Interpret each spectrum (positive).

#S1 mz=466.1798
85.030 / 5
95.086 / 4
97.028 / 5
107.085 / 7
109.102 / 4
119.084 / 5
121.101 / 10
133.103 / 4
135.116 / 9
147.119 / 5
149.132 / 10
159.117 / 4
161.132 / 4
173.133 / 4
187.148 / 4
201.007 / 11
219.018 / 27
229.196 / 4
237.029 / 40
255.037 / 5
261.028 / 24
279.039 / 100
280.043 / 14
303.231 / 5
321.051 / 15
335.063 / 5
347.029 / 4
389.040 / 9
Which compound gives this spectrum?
Fragments with one fitting formula: 149.132 C11H17+, 135.116 C10H15+, 121.101 C9H13+, 107.085 C8H11+. No confident formula. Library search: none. RT = 5.1 min

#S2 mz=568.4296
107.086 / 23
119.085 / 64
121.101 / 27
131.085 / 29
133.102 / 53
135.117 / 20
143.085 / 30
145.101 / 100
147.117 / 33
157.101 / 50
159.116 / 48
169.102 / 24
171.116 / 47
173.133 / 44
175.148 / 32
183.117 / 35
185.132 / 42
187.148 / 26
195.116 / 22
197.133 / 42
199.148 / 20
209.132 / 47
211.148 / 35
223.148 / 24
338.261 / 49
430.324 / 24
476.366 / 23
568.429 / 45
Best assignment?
Fragments with one fitting formula: 173.133 C13H17+, 171.116 C13H15+, 169.102 C13H13+, 159.116 C12H15+, 157.101 C12H13+, 147.117 C11H15+, 145.101 C11H13+, 143.085 C11H11+, 135.117 C10H15+, 133.102 C10H13+, 131.085 C10H11+, 121.101 C9H13+, 119.085 C9H11+, 107.086 C8H11+. No confident formula. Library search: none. RT = 9.7 min

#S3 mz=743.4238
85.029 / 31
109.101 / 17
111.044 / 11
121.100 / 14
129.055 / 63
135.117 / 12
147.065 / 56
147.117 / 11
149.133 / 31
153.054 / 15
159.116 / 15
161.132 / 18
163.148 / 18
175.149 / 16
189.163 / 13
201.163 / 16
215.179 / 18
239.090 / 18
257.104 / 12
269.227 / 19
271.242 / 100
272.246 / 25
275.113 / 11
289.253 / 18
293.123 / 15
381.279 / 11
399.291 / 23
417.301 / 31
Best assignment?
C38H63O14+; most likely C38H62O14 as [M+H]+. No structure assigned. RT = 5.0 min.
Peak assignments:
m/z 85.029 C4H5O2+
m/z 109.101 C8H13+
m/z 111.044 C6H7O2+
m/z 121.100 C9H13+
m/z 129.055 C6H9O3+
m/z 135.117 C10H15+
m/z 147.065 C6H11O4+
m/z 147.117 C11H15+
m/z 149.133 C11H17+
m/z 153.054 C8H9O3+
m/z 159.116 C12H15+
m/z 161.132 C12H17+
m/z 163.148 C12H19+
m/z 175.149 C13H19+
m/z 189.163 C14H21+
m/z 201.163 C15H21+
m/z 215.179 C16H23+
m/z 239.090 C12H15O5+
m/z 257.104 C12H17O6+
m/z 269.227 C20H29+
m/z 271.242 C20H31+
m/z 275.113 C12H19O7+
m/z 289.253 C20H33O+
m/z 293.123 C12H21O8+
m/z 381.279 C26H37O2+
m/z 399.291 C26H39O3+
m/z 417.301 C26H41O4+

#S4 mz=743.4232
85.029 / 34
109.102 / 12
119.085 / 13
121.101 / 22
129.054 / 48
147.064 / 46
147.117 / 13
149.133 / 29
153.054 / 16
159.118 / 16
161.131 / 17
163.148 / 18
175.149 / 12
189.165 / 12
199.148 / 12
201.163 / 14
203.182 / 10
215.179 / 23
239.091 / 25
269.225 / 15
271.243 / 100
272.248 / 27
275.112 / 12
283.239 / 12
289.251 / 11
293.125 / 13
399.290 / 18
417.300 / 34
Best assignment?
C38H63O14+; most likely C38H62O14 as [M+H]+. No structure assigned. Class: Prenol lipids. RT = 5.0 min.
Peak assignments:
m/z 85.029 C4H5O2+
m/z 109.102 C8H13+
m/z 119.085 C9H11+
m/z 121.101 C9H13+
m/z 129.054 C6H9O3+
m/z 147.064 C6H11O4+
m/z 147.117 C11H15+
m/z 149.133 C11H17+
m/z 153.054 C8H9O3+
m/z 159.118 C12H15+
m/z 161.131 C12H17+
m/z 163.148 C12H19+
m/z 175.149 C13H19+
m/z 189.165 C14H21+
m/z 199.148 C15H19+
m/z 201.163 C15H21+
m/z 215.179 C16H23+
m/z 239.091 C12H15O5+
m/z 269.225 C20H29+
m/z 271.243 C20H31+
m/z 275.112 C12H19O7+
m/z 289.251 C20H33O+
m/z 399.290 C26H39O3+
m/z 417.300 C26H41O4+

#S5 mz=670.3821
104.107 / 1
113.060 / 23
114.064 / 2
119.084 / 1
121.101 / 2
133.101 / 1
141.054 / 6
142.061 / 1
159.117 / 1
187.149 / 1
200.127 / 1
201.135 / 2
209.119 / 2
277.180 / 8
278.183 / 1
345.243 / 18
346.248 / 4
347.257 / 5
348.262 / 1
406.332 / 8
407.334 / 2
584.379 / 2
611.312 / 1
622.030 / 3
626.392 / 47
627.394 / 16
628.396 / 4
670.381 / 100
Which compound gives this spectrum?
Losses from the precursor: CO2 to 626.392. Fragments with one fitting formula: 121.101 C9H13+. Candidate ion formulas, none certain: C34H56NO12+ (79% of fragment height). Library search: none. RT = 4.8 min

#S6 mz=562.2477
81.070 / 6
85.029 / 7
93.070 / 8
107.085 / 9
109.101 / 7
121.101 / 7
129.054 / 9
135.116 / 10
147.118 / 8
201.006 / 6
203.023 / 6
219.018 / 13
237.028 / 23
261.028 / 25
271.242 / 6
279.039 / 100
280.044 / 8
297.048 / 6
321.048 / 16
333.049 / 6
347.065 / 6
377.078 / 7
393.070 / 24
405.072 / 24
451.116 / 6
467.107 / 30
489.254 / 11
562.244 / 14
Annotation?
Fragments with one fitting formula: 147.118 C11H15+, 121.101 C9H13+, 109.101 C8H13+, 107.085 C8H11+, 93.070 C7H9+, 85.029 C4H5O2+, 81.070 C6H9+. No confident formula. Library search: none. RT = 4.9 min

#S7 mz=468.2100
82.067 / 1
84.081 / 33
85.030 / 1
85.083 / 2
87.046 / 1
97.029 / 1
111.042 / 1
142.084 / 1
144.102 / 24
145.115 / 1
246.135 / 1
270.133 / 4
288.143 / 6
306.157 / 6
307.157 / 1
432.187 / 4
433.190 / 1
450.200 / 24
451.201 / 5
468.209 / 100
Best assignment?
Tentative composition C19H34NO12+. RT = 5.3 min.
Peak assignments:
m/z 84.081 C5H10N+
m/z 97.029 C5H5O2+
m/z 144.102 C7H14NO2+
m/z 270.133 C13H20NO5+ loss of C6H14O7
m/z 288.143 C13H22NO6+ loss of C6H12O6
m/z 432.187 C19H30NO10+ loss of 2 H2O
m/z 468.209 C19H34NO12+ precursor

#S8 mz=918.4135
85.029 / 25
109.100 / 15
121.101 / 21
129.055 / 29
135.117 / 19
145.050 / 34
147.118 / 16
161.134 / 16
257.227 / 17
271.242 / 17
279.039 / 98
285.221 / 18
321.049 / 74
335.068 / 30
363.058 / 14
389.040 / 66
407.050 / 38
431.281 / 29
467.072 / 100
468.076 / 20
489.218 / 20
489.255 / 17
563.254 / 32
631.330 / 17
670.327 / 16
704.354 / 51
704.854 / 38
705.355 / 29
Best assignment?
Fragments with one fitting formula: 135.117 C10H15+, 129.055 C6H9O3+, 121.101 C9H13+, 85.029 C4H5O2+. No confident formula. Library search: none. RT = 5.9 min

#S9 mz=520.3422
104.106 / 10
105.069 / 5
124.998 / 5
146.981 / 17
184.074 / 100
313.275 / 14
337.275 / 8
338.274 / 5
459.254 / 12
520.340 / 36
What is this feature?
Tentatively the lipid LPC 18:2 (C26H50NO7P, [M+H]+). RT = 6.9 min.
Peak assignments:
m/z 104.106 C5H14NO+
m/z 105.069 C8H9+
m/z 184.074 C5H15NO4P+
m/z 313.275 C19H37O3+
m/z 337.275 C21H37O3+ loss of C5H14NO4P
m/z 520.340 C26H51NO7P+ precursor

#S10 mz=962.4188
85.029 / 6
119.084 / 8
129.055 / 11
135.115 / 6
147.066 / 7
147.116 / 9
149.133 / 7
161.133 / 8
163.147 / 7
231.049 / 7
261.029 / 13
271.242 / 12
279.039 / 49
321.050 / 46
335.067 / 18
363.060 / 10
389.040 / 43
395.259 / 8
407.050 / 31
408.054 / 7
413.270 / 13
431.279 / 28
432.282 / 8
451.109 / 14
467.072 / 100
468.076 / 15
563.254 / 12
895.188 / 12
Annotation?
Fragments with one fitting formula: 161.133 C12H17+, 149.133 C11H17+, 85.029 C4H5O2+. No confident formula. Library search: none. RT = 5.7 min

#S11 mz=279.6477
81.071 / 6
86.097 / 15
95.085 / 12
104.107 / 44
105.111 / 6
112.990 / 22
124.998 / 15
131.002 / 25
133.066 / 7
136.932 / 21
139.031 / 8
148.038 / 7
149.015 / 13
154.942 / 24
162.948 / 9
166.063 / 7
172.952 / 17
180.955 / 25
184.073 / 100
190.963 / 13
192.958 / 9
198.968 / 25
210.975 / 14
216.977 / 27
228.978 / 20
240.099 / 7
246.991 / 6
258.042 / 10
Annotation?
No confident formula. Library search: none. RT = 6.8 min

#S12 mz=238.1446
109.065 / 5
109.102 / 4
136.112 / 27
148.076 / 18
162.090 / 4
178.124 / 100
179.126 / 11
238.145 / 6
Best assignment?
C13H20NO3+; most likely C13H19NO3 as [M+H]+. No structure assigned. RT = 5.4 min.
Peak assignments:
m/z 109.065 C7H9O+ loss of C6H11NO2
m/z 109.102 C8H13+ loss of C5H7NO3
m/z 136.112 C9H14N+ loss of C4H6O3
m/z 148.076 C9H10NO+ loss of C4H10O2
m/z 162.090 C10H12NO+ loss of C3H8O2
m/z 178.124 C11H16NO+ loss of C2H4O2
m/z 238.145 C13H20NO3+ precursor

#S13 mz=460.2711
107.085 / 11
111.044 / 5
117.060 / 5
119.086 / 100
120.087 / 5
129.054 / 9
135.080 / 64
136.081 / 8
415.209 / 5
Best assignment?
Fragments with one fitting formula: 119.086 C9H11+, 107.085 C8H11+. Candidate ion formulas, none certain: C26H38NO6+ (80% of fragment height). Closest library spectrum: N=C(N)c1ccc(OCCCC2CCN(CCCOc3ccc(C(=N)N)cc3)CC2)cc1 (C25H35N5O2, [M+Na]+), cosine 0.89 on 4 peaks; too weak to name it. RT = 6.3 min

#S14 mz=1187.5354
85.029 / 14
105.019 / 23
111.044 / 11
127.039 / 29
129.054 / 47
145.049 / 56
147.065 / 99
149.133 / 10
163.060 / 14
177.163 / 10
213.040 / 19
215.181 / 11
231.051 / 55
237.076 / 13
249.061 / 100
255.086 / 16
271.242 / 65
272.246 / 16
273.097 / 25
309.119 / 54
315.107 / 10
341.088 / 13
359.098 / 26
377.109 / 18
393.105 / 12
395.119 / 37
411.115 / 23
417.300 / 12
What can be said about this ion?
Fragments with one fitting formula: 149.133 C11H17+, 111.044 C6H7O2+, 105.019 C3H5O4+, 85.029 C4H5O2+. No confident formula. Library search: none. RT = 4.9 min

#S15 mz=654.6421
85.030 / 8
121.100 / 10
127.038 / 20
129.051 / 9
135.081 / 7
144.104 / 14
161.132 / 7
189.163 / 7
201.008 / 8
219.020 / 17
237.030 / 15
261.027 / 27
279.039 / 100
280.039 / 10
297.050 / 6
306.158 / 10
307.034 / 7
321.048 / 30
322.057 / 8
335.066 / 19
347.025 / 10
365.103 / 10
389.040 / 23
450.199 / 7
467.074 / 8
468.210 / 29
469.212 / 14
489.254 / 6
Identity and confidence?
Fragments with one fitting formula: 161.132 C12H17+, 135.081 C9H11O+, 121.100 C9H13+. No confident formula. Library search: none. RT = 5.5 min

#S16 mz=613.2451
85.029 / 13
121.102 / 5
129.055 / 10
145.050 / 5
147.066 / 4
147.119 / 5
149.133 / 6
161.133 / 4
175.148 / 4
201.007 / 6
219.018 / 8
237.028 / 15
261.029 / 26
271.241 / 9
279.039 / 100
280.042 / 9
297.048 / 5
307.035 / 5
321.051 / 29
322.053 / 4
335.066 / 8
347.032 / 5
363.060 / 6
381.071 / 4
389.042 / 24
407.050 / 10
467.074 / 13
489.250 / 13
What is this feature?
Fragments with one fitting formula: 149.133 C11H17+, 85.029 C4H5O2+. No confident formula. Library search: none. RT = 4.8 min

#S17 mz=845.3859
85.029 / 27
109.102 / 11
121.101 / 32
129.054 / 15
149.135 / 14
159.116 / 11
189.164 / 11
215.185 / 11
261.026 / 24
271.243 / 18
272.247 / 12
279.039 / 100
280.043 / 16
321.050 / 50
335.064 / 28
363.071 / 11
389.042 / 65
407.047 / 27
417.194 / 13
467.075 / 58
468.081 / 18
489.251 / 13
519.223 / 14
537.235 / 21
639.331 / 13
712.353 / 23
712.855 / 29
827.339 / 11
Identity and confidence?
Fragments with one fitting formula: 159.116 C12H15+, 121.101 C9H13+, 109.102 C8H13+, 85.029 C4H5O2+. No confident formula. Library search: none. RT = 5.6 min

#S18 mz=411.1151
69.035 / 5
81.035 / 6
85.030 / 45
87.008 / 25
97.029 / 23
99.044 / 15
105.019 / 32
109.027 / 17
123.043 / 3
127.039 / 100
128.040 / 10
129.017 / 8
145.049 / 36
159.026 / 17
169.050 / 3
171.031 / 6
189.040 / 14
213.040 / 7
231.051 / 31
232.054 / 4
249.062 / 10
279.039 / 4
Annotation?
Tentative composition C15H23O13+. RT = 5.1 min.
Candidates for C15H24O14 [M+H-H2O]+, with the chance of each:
O=C(O)CC(=O)OCC1OC(OC2C(CO)OC(O)C(O)C2O)C(O)C(O)C1O (in silico) (11%)
O=C(O)CC(=O)OCC1OC(OCC2OC(O)C(O)C(O)C2O)C(O)C(O)C1O (in silico) (6%)
none of these (83%)
Peak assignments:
m/z 87.008 C3H3O3+
m/z 97.029 C5H5O2+
m/z 99.044 C5H7O2+
m/z 105.019 C3H5O4+
m/z 109.027 C6H5O2+
m/z 127.039 C6H7O3+
m/z 129.017 C5H5O4+
m/z 145.049 C6H9O4+
m/z 189.040 C7H9O6+
m/z 213.040 C9H9O6+ loss of C6H14O7
m/z 231.051 C9H11O7+ loss of C6H12O6

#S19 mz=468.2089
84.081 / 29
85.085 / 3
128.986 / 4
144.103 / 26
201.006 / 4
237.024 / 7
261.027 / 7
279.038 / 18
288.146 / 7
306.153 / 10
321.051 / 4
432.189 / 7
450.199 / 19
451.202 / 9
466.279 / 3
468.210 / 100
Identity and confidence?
Losses from the precursor: H2O to 450.199, C6H10O5 to 306.153, C6H12O6 to 288.146, C12H20O10 to 144.103. Fragments with one fitting formula: 144.103 C7H14NO2+, 84.081 C5H10N+. No confident formula. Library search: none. RT = 5.2 min

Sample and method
Source given for the study: food metagenome
MS platform: maXis
Study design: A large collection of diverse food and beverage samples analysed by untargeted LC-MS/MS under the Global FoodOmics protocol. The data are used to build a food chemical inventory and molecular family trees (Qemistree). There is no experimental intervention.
Material: green chili, hatch
Method: dilution 1x
Dataset: GFOP - subsets - Qemistree
